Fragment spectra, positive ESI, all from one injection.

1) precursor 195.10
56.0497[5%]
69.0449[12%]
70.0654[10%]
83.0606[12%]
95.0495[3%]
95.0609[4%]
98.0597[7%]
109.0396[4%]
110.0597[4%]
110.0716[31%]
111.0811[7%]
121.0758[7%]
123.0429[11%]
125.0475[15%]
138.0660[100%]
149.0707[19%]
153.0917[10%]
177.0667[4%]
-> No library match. Formula: undetermined. Fragments with one fitting formula: 138.0660 C6H8N3O+, 121.0758 C7H9N2+, 110.0716 C5H8N3+, 70.0654 C4H8N+, 56.0497 C3H6N+. tR 282 s.

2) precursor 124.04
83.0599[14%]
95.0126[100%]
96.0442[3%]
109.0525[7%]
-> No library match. Formula: undetermined. Fragments with one fitting formula: 95.0126 C5H3O2+. tR 300 s.

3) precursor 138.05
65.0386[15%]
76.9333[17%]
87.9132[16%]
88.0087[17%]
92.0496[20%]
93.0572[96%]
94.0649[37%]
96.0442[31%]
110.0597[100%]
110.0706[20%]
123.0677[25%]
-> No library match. Formula: undetermined. Fragments with one fitting formula: 65.0386 C5H5+. tR 348 s.

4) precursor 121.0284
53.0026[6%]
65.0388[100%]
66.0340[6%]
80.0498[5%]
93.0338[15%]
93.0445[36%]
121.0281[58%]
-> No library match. Formula: undetermined. Fragments with one fitting formula: 93.0338 C6H5O+, 65.0388 C5H5+. tR 436 s.

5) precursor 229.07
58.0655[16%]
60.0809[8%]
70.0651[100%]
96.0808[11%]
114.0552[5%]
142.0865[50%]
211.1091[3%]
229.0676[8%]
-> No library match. Formula: undetermined. Fragments with one fitting formula: 70.0651 C4H8N+, 58.0655 C3H8N+. tR 472 s.

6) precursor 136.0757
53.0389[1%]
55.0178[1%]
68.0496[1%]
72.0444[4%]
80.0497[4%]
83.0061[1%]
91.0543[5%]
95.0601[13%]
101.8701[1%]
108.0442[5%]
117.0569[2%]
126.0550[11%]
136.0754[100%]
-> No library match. Formula: undetermined. Fragments with one fitting formula: 108.0442 C6H6NO+, 95.0601 C5H7N2+, 91.0543 C7H7+, 80.0497 C5H6N+, 55.0178 C3H3O+. tR 494 s.

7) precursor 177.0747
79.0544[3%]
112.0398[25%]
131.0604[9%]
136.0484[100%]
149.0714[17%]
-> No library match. Formula: undetermined. Fragments with one fitting formula: 112.0398 C5H6NO2+. tR 523 s.

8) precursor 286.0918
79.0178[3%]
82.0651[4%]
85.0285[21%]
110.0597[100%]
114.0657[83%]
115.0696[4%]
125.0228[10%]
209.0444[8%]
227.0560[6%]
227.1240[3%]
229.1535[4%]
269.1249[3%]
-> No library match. Formula: undetermined. Fragments with one fitting formula: 114.0657 C4H8N3O+, 110.0597 C6H8NO+, 85.0285 C4H5O2+. tR 547 s.

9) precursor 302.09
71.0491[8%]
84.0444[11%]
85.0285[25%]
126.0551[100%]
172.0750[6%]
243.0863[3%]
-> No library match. Formula: undetermined. Fragments with one fitting formula: 126.0551 C6H8NO2+, 85.0285 C4H5O2+, 84.0444 C4H6NO+, 71.0491 C4H7O+. tR 583 s.

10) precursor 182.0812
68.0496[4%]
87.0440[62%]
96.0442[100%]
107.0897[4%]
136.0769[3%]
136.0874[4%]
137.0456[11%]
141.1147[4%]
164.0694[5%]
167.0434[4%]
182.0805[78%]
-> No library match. Formula: undetermined. Fragments with one fitting formula: 137.0456 C5H5N4O+, 96.0442 C5H6NO+, 87.0440 C4H7O2+. tR 586 s.

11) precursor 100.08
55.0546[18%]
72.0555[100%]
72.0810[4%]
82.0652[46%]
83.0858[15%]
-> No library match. Formula: undetermined. tR 635 s.

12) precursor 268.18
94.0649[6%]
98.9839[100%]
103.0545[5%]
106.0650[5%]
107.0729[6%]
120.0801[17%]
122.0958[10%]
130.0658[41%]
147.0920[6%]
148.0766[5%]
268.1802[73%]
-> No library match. Formula: undetermined. Fragments with one fitting formula: 147.0920 C9H11N2+, 106.0650 C7H8N+, 94.0649 C6H8N+. tR 704 s.

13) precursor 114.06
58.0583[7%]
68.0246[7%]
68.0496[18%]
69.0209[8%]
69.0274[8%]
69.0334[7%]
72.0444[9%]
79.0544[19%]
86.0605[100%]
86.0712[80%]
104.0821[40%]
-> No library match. Formula: undetermined. tR 720 s.

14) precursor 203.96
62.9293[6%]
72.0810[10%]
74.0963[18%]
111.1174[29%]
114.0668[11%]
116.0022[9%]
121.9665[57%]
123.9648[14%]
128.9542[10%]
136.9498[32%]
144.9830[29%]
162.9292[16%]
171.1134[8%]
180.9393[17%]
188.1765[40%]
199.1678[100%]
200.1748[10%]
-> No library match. Formula: undetermined. tR 851 s.

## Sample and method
Organism or sample type: Homo sapiens
Acquired on: Q Exactive
This injection: method: pHILIC, Q Exactive, positive mode MS/MS; clinical group: resistant hypertension patients; smoking: Smoker; extract: chloroform/methanol/water (1:3:1); material: urine
Data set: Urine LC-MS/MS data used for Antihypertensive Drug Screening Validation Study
